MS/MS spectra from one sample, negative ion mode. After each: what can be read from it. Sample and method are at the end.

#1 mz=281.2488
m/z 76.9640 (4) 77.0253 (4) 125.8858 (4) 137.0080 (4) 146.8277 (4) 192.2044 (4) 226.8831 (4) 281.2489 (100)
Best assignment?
Ion formula probably C18H33O2-. It comes off at 500 s. Collision energy 30.

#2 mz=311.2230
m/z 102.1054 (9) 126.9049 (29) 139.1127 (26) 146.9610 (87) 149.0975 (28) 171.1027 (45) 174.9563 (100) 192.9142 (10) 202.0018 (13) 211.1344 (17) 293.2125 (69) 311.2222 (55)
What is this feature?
Ion formula probably C18H31O4-. It comes off at 500 s. Collision energy 30.

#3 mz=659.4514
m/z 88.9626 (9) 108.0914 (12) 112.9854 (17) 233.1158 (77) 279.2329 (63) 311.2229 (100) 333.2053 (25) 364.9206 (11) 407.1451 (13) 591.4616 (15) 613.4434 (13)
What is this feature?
Ion formula probably C37H64NaO8-. Class: Fatty Acyls. Another ion of the same compound would help confirm this. It comes off at 501 s. Collision energy 30.
Peak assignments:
112.9854: C2H2NaO4-
233.1158: C12H18NaO3-
279.2329: C18H31O2-
311.2229: C18H31O4-
333.2053: C18H30NaO4-
613.4434: C36H62NaO6- loss of CH2O2

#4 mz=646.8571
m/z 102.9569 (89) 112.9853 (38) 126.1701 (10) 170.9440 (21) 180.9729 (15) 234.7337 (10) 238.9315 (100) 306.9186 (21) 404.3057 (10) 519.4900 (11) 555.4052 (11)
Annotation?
Reads as inorganic or metal-containing ion. It comes off at 501 s. Collision energy 30.

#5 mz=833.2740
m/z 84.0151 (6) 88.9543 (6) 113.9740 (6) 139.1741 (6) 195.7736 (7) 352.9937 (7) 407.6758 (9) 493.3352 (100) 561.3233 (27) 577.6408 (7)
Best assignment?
Ion formula probably C36H49O22-. It comes off at 501 s. Collision energy 30.

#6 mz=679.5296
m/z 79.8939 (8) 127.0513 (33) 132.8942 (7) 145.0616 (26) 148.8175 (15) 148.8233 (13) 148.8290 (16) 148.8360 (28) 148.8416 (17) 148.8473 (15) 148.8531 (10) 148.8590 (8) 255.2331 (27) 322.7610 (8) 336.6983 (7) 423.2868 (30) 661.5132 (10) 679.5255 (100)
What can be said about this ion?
Ion formula probably C39H71N2O7-. A better scan would help confirm this. It comes off at 501 s. Collision energy 30.

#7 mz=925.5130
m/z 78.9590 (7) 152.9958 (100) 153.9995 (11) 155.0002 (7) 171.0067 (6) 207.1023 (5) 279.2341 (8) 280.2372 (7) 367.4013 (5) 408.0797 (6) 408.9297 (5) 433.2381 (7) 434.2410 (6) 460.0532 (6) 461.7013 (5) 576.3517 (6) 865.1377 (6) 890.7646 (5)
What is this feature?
DLCL 36:4, CCCCCC=CC=CCCCCCCCCC(=O)OCC(O)COP(=O)(O)OCC(O)COP(=O)(O)OCC(O)COC(=O)CCCCCCCCC=CC=CCCCCC or a close isomer (C45H82O15P2, [M-H]-). Class: Glycerophospholipids. What was isolated is the M+2 isotope of that ion. It comes off at 502 s. Collision energy 30.

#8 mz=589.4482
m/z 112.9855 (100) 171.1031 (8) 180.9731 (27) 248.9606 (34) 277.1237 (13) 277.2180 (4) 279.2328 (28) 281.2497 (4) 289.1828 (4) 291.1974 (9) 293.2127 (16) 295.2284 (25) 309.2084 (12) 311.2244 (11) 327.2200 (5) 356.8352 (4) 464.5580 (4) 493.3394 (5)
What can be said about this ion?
Ion C34H62NaO6-, likely [M+Na-2H]- of C34H64O6; structure open. Another ion of the same compound would help confirm this. The spectrum may be mixed. It comes off at 502 s. Collision energy 30.
Peak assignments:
112.9855: C2H2NaO4-
171.1031: C9H15O3-
277.2180: C18H29O2-
279.2328: C18H31O2-
281.2497: C18H33O2-
291.1974: C18H27O3-
293.2127: C18H29O3-
295.2284: C18H31O3-
309.2084: C18H29O4-
311.2244: C18H31O4-

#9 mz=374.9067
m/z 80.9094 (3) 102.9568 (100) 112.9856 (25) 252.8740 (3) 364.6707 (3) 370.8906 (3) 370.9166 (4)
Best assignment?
Reads as inorganic or metal-containing ion. It comes off at 502 s. Collision energy 30.

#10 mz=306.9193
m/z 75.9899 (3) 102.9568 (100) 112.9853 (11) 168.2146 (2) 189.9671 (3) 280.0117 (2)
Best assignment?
Reads as inorganic or metal-containing ion. It comes off at 502 s. Collision energy 30.

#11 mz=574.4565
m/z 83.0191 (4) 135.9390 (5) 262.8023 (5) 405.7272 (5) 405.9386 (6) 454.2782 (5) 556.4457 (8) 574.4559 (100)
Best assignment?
Ion formula probably C36H61O5-. What was isolated is the M+1 isotope of that ion. It comes off at 503 s. Collision energy 30.

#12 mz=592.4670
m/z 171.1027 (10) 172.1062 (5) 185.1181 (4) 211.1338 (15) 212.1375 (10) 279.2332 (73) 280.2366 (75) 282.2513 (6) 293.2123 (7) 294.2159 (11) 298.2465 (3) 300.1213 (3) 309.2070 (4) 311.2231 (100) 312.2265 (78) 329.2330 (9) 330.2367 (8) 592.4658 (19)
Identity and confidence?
The ion is C36H63O6-. Class: Fatty Acyls. What was isolated is the M+1 isotope of that ion. It comes off at 503 s. Collision energy 30.

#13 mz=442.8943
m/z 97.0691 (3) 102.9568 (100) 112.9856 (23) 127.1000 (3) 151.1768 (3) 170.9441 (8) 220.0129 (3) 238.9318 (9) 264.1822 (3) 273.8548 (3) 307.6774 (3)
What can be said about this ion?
Reads as inorganic or metal-containing ion. It comes off at 503 s. Collision energy 30.

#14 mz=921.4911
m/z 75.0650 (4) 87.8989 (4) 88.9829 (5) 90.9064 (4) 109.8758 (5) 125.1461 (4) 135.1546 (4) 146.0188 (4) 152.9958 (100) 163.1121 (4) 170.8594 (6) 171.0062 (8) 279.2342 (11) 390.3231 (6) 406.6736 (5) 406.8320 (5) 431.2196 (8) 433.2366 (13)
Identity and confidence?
Ion formula probably C45H79O15P2-. A better scan would help confirm this. It comes off at 504 s. Collision energy 30.
Peak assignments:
152.9958: C3H6O5P-
163.1121: C11H15O-
171.0062: C3H8O6P-
279.2342: C18H31O2-
431.2196: C21H36O7P-

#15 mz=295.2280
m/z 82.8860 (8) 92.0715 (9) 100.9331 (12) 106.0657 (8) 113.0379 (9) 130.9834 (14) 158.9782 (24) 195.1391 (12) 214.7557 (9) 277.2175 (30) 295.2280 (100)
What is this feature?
The ion is C18H31O3-. May be an in-source fragment. It comes off at 504 s. Collision energy 30.

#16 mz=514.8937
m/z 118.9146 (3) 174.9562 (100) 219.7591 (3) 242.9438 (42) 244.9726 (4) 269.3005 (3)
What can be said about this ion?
Reads as inorganic or metal-containing ion. It comes off at 504 s. Collision energy 30.

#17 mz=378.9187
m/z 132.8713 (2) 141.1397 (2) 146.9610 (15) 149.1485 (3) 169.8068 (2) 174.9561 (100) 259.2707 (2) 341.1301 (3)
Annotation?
Reads as inorganic or metal-containing ion. It comes off at 504 s. Collision energy 30.

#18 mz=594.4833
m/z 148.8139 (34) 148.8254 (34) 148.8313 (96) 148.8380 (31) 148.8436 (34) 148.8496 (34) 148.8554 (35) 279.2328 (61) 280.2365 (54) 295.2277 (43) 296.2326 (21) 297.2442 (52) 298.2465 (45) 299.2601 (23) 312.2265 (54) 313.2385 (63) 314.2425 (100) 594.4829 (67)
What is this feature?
The ion is C36H65O6-. What was isolated is the M+1 isotope of that ion. It comes off at 505 s. Collision energy 30.

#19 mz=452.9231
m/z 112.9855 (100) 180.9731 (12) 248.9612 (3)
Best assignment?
Probably not a sample metabolite as such: salt cluster ion, C7H7O14Na6-. It comes off at 505 s. Collision energy 30.

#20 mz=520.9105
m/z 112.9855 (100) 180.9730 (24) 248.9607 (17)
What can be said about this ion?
Reads as inorganic or metal-containing ion. It comes off at 505 s. Collision energy 30.

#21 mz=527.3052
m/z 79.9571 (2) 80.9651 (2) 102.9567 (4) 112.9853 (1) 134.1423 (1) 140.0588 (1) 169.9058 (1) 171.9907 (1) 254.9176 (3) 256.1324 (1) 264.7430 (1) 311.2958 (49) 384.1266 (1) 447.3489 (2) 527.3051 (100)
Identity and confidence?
Ion C28H47O7S-, likely [M-H]- of C28H48O7S; structure open. It comes off at 505 s. Collision energy 30.
Peak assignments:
80.9651: HO3S-
311.2958: C20H39O2-
527.3051: C28H47O7S- (precursor)

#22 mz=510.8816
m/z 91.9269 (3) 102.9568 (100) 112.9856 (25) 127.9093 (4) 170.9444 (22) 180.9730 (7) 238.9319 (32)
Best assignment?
Reads as inorganic or metal-containing ion. It comes off at 506 s. Collision energy 30.

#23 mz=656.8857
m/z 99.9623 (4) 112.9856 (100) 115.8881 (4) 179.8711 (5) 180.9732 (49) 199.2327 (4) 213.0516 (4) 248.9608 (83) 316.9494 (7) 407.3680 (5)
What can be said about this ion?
Reads as inorganic or metal-containing ion. It comes off at 506 s. Collision energy 30.

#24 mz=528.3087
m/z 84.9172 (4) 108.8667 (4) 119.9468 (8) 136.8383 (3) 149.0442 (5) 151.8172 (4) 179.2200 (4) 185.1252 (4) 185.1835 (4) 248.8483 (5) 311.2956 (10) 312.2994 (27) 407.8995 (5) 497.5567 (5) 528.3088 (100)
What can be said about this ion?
Ion formula probably C28H47O7S-. What was isolated is the M+1 isotope of that ion. It comes off at 506 s. Collision energy 30.

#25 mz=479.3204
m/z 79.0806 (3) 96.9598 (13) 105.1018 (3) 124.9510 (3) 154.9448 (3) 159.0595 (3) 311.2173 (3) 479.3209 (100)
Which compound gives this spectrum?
[M-H]- of C28H48O4S; a weak lead is CC(C)C(C)CCC(C)C1CCC2C3CC=C4CC(OS(=O)(=O)O)CCC4(C)C3CCC12C or something close to it. It comes off at 506 s. Collision energy 30.

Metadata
Organism: Helicoverpa armigera
Mass spectrometer: Thermo Fusion Tribrid Orbitrap
Study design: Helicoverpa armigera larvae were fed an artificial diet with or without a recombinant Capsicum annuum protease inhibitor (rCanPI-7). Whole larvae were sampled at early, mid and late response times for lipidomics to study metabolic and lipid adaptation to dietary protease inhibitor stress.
Material: whole larvae
Method: negative mode
Medium: artificial diet
Time: mid response (12-24 h)
Treatment: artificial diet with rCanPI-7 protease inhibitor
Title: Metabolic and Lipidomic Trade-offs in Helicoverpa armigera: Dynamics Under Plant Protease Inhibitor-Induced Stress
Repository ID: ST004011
